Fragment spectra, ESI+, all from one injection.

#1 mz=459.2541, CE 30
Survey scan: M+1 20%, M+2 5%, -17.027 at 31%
70.066:4 86.097:3 89.060:4[C4H9O2+] 114.055:2 133.087:3 142.050:2 160.060:100[C6H10NO4+] 161.064:4 183.150:2 211.145:2
Best ion formula, uncertain: C18H39N2O11+. RT = 7.2 min.
Candidates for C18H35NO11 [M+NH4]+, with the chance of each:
O=C(O)COCC(=O)NCCOCCOCCOCCOCCOCCOCCO, p=0.45
something else, p=0.55

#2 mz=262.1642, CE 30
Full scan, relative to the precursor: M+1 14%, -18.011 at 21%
84.960:16 97.065:25[C6H9O+] 116.071:11 120.081:16 120.861:11 123.080:16[C8H11O+] 167.070:21[C9H11O3+] 169.087:24[C9H13O3+] 179.117:17 184.098:14[C9H14NO3+] 185.081:28[C9H13O4+] 202.107:100[C9H16NO4+] 227.092:20 230.891:14
Ion formula C12H24NO5+; adduct and structure open. This scan alone may not settle the call. RT = 7.3 min

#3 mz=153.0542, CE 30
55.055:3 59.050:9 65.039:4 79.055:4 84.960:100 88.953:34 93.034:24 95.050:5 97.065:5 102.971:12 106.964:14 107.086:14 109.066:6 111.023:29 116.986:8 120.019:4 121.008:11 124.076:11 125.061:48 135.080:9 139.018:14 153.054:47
Ion formula C8H9O3+; adduct and structure open. Much of the strong signal is not assigned to this ion. RT = 7.3 min

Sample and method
Species: Homo sapiens
Acquired on: Agilent 6545 QTOF
This injection: material: breast cancer cells; genotype: control (empty vector); extract: 80% methanol; strain: MDA-MB-231; chromatography: Reversed phase; Agilent InfityLab Poroshell 120 SB-C18 (100 x 2.1mm, 2.7um)
Project: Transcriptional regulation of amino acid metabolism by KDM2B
